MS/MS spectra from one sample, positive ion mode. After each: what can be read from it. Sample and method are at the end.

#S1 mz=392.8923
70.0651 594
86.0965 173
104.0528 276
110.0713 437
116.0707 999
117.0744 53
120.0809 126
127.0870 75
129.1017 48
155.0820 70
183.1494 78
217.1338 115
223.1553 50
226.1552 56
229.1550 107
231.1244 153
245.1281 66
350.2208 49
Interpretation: Fragments with one fitting formula: 127.0870 C6H11N2O+, 116.0707 C5H10NO2+, 110.0713 C5H8N3+, 86.0965 C5H12N+, 70.0651 C4H8N+. Formula: undetermined. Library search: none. Elutes at 5.0 min.

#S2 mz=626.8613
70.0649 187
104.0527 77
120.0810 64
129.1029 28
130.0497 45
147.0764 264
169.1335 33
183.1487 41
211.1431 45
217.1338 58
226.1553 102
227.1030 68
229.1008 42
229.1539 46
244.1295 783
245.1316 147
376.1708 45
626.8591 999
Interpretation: Fragments with one fitting formula: 147.0764 C5H11N2O3+, 130.0497 C5H8NO3+, 70.0649 C4H8N+. Formula: undetermined. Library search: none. Elutes at 5.5 min.

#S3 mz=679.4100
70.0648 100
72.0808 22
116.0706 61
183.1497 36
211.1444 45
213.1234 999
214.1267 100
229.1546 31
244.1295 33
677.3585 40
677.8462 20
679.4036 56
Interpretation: Fragments with one fitting formula: 116.0706 C5H10NO2+, 70.0648 C4H8N+. Formula: undetermined. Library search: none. Elutes at 5.7 min.

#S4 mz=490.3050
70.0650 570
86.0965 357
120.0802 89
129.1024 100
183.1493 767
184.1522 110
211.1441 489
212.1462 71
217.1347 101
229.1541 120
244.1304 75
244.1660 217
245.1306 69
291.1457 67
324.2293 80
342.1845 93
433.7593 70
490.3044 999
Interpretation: Fragments with one fitting formula: 129.1024 C6H13N2O+, 86.0965 C5H12N+, 70.0650 C4H8N+. Formula: undetermined. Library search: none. Elutes at 4.9 min.

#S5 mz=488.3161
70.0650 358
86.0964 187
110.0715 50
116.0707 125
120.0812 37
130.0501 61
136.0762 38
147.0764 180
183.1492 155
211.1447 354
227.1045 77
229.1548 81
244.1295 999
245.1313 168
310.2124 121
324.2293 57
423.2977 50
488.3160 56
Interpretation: Fragments with one fitting formula: 147.0764 C5H11N2O3+, 130.0501 C5H8NO3+, 116.0707 C5H10NO2+, 86.0964 C5H12N+, 70.0650 C4H8N+. Formula: undetermined. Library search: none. Elutes at 5.8 min.

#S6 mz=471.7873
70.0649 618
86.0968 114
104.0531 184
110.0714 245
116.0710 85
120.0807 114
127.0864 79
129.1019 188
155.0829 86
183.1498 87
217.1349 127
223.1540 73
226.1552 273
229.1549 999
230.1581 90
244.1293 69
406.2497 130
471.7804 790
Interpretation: Fragments with one fitting formula: 129.1019 C6H13N2O+, 127.0864 C6H11N2O+, 116.0710 C5H10NO2+, 110.0714 C5H8N3+, 86.0968 C5H12N+, 70.0649 C4H8N+. Formula: undetermined. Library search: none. Elutes at 5.8 min.

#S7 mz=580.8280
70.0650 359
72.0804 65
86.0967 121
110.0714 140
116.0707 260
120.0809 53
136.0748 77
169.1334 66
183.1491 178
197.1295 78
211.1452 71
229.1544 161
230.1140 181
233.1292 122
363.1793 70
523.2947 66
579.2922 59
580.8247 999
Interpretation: Fragments with one fitting formula: 169.1334 C9H17N2O+, 116.0707 C5H10NO2+, 86.0967 C5H12N+, 72.0804 C4H10N+, 70.0650 C4H8N+. Formula: undetermined. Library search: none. Elutes at 4.9 min.

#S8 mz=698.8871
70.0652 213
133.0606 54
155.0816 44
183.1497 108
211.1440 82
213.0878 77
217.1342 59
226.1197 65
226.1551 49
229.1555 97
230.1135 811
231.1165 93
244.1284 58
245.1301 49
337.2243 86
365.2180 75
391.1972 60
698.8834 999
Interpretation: Fragments with one fitting formula: 155.0816 C7H11N2O2+, 70.0652 C4H8N+. Formula: undetermined. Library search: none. Elutes at 4.9 min.

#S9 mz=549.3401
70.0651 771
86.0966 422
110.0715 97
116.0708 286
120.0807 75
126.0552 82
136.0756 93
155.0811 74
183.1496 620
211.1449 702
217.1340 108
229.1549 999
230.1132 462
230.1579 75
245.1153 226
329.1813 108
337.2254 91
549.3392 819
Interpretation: Fragments with one fitting formula: 155.0811 C7H11N2O2+, 136.0756 C8H10NO+, 126.0552 C6H8NO2+, 116.0708 C5H10NO2+, 86.0966 C5H12N+, 70.0651 C4H8N+. Formula: undetermined. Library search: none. Elutes at 5.7 min.

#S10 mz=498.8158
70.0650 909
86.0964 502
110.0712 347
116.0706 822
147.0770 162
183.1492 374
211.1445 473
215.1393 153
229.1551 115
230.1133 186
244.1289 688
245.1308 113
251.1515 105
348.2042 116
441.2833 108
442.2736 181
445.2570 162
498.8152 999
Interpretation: Fragments with one fitting formula: 116.0706 C5H10NO2+, 110.0712 C5H8N3+, 86.0964 C5H12N+, 70.0650 C4H8N+. Formula: undetermined. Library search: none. Elutes at 5.9 min.

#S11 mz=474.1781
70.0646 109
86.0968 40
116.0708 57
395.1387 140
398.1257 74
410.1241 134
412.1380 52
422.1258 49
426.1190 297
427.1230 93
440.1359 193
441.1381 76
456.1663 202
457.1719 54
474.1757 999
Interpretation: Likely formula C25H23N5O5 ([M+H]+, ion C25H24N5O5+). Estimated probability 0.77. Elutes at 5.4 min.
Peak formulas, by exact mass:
  70.0646 C4H8N+
  86.0968 C5H12N+
  116.0708 C5H10NO2+
  410.1241 C23H16N5O3+ loss of C2H8O2
  412.1380 C23H18N5O3+ loss of C2H6O2
  422.1258 C24H16N5O3+ loss of CH8O2
  426.1190 C23H16N5O4+ loss of C2H8O
  440.1359 C24H18N5O4+ loss of CH6O
  456.1663 C25H22N5O4+ loss of H2O
  474.1757 precursor

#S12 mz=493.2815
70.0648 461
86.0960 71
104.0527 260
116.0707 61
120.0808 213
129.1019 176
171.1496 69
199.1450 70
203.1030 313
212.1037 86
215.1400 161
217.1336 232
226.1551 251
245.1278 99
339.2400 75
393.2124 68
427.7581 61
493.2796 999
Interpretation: Best ion formula, uncertain: C28H37N4O4+. This spectrum alone may not be enough to confirm it. Estimated probability 0.54. Elutes at 5.1 min.
Peak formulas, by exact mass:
  70.0648 C4H8N+
  86.0960 C5H12N+
  116.0707 C5H10NO2+
  129.1019 C6H13N2O+
  171.1496 C9H19N2O+
  203.1030 C8H15N2O4+
  212.1037 C11H16O4+•
  217.1336 C13H17N2O+
  226.1551 C11H20N3O2+
  245.1278 C14H17N2O2+
  493.2796 precursor
Possible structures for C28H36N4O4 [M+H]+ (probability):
  0.22 O=C1C2c3cc(ccc3OC2c2ccc(O)cc2)C2CC(O)=NCCCN1CCCCNCCCN2
  0.04 O=C1CC2NCCCNCCCCN(CCCN1)C(=O)C=Cc1ccc(O)c(c1)Oc1ccc2cc1
  0.74 something else

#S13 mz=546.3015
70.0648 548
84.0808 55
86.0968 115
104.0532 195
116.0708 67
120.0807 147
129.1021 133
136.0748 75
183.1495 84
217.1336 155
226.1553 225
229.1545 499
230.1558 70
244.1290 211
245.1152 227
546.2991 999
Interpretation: Fragments with one fitting formula: 129.1021 C6H13N2O+, 116.0708 C5H10NO2+, 86.0968 C5H12N+, 84.0808 C5H10N+, 70.0648 C4H8N+. Formula: undetermined. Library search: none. Elutes at 5.6 min.

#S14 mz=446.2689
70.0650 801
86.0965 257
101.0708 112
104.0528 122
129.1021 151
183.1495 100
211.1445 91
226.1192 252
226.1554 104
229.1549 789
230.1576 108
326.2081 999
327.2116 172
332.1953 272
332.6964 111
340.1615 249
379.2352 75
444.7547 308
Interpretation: Fragments with one fitting formula: 129.1021 C6H13N2O+, 101.0708 C4H9N2O+, 86.0965 C5H12N+, 70.0650 C4H8N+. Formula: undetermined. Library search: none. Elutes at 5.0 min.

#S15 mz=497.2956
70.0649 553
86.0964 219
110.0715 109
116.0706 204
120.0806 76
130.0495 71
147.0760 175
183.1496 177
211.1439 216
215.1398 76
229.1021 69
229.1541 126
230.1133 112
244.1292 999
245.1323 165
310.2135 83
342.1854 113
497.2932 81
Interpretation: Fragments with one fitting formula: 147.0760 C5H11N2O3+, 130.0495 C5H8NO3+, 116.0706 C5H10NO2+, 86.0964 C5H12N+, 70.0649 C4H8N+. Formula: undetermined. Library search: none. Elutes at 5.8 min.

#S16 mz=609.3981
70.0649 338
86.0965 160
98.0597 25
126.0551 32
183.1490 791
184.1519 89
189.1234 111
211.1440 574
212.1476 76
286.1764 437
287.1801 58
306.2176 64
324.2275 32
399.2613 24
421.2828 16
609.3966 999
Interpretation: [M+H]+ of C30H52N6O7; a weak lead is CCC(C)C(N)C(=O)NC(CC(C)C)C(=O)N1CCCC1C(=O)NC(C(=O)N1CCCC1C(=O)NC(C)C(=O)O)C(C)C or something close to it. Likely class: Polypeptides. Estimated probability 0.50. Elutes at 5.1 min.
Peak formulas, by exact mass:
  70.0649 C4H8N+
  86.0965 C5H12N+
  126.0551 C6H8NO2+
  189.1234 C8H17N2O3+
  286.1764 C13H24N3O4+
  306.2176 C17H28N3O2+
  324.2275 C17H30N3O3+
  609.3966 precursor

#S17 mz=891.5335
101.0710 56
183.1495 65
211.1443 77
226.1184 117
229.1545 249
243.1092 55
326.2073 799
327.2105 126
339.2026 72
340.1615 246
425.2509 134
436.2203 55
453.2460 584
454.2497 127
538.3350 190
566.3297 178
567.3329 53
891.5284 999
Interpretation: [M+H]+ of C42H70N10O11; a weak lead is CCC(C)C(NC(=O)C(CC(N)=O)NC(=O)C(CCC(N)=O)NC(=O)C1CCCN1C(=O)C(N)CC(C)C)C(=O)N1CCCC1C(=O)N1CCCC1C(=O)NC(CC(C)C)C(=O)O or something close to it. Estimated probability 0.52. Elutes at 5.0 min.
Peak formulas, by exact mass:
  101.0710 C4H9N2O+
  226.1184 C10H16N3O3+
  436.2203 C21H26N9O2+
  891.5284 precursor
Possible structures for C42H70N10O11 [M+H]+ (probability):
  0.14 CCC(C)C(NC(=O)C(CC(N)=O)NC(=O)C(CCC(N)=O)NC(=O)C1CCCN1C(=O)C(N)CC(C)C)C(=O)N1CCCC1C(=O)N1CCCC1C(=O)NC(CC(C)C)C(=O)O
  0.86 something else

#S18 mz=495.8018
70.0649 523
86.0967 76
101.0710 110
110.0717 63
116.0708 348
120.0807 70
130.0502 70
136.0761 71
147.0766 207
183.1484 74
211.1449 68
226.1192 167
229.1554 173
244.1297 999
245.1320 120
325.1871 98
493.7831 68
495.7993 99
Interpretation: Fragments with one fitting formula: 147.0766 C5H11N2O3+, 136.0761 C8H10NO+, 130.0502 C5H8NO3+, 116.0708 C5H10NO2+, 101.0710 C4H9N2O+, 86.0967 C5H12N+, 70.0649 C4H8N+. Formula: undetermined. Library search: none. Elutes at 5.0 min.

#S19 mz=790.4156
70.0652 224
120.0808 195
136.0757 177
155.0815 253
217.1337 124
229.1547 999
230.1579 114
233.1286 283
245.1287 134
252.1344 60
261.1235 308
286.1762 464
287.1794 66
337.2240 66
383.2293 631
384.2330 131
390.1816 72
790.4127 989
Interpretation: [M+H]+ of C41H55N7O9; probably CCC(C)C(NC(=O)C1CCCN1C(=O)CNC(=O)C1CCCN1C(=O)C(Cc1ccccc1)NC(=O)C1CCCN1C(=O)C(N)Cc1ccc(O)cc1)C(=O)O or a near isomer. Estimated probability 0.73. Elutes at 5.2 min.
Peak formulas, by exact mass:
  70.0652 C4H8N+
  136.0757 C8H10NO+
  155.0815 C7H11N2O2+
  217.1337 C13H17N2O+
  233.1286 C13H17N2O2+
  245.1287 C14H17N2O2+
  252.1344 C12H18N3O3+
  261.1235 C14H17N2O3+
  390.1816 C23H24N3O3+
  790.4127 precursor
Possible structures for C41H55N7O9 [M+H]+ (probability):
  0.73 CCC(C)C(NC(=O)C1CCCN1C(=O)CNC(=O)C1CCCN1C(=O)C(Cc1ccccc1)NC(=O)C1CCCN1C(=O)C(N)Cc1ccc(O)cc1)C(=O)O
  0.27 something else

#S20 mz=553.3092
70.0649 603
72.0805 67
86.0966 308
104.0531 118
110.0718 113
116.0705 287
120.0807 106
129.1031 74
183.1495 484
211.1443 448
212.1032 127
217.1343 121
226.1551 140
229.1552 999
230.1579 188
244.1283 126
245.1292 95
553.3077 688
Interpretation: Fragments with one fitting formula: 116.0705 C5H10NO2+, 86.0966 C5H12N+, 72.0805 C4H10N+, 70.0649 C4H8N+. Formula: undetermined. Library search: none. Elutes at 5.9 min.

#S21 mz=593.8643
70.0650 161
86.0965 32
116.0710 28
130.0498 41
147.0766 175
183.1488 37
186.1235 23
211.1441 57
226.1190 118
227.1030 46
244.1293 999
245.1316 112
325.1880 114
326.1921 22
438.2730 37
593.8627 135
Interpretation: Fragments with one fitting formula: 147.0766 C5H11N2O3+, 70.0650 C4H8N+. Formula: undetermined. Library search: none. Elutes at 5.7 min.

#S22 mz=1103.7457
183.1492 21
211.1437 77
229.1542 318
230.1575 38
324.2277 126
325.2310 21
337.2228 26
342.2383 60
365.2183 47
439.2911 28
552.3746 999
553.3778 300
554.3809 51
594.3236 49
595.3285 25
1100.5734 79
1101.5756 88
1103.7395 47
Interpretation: Ion formula C56H99N10O12+; adduct and structure open. Some main peaks are unassigned, so the spectrum may be mixed. Elutes at 5.4 min.

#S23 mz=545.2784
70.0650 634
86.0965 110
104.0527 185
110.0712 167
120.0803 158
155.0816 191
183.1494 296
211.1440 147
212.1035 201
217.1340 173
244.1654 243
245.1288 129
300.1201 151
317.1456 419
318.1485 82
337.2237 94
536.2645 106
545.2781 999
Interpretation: Fragments with one fitting formula: 155.0816 C7H11N2O2+, 110.0712 C5H8N3+, 86.0965 C5H12N+, 70.0650 C4H8N+. Formula: undetermined. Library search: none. Elutes at 5.0 min.

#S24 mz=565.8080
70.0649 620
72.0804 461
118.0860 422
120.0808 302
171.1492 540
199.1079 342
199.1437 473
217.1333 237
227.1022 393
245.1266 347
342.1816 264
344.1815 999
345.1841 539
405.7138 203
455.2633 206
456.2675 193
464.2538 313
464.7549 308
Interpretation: Fragments with one fitting formula: 171.1492 C9H19N2O+, 118.0860 C5H12NO2+, 72.0804 C4H10N+, 70.0649 C4H8N+. Formula: undetermined. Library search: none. Elutes at 6.0 min.

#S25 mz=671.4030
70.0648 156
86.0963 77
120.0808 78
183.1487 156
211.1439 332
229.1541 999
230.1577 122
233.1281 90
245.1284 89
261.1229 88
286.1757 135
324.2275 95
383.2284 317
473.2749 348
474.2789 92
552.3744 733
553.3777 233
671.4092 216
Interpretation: Fragments with one fitting formula: 86.0963 C5H12N+, 70.0648 C4H8N+. Formula: undetermined. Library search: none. Elutes at 5.4 min.

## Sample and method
Organism: Burkholderia
MS platform: impact
Preparation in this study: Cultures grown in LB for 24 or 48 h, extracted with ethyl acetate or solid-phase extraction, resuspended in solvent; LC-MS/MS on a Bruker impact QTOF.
Time: 48 h
Strain: Burkholderia multivorans CF-2
Medium: LB
Extract: solid-phase extraction
Project: Burkholderia trimethoprim LB
Tags: Burkholderia, Trimethoprim
Accession: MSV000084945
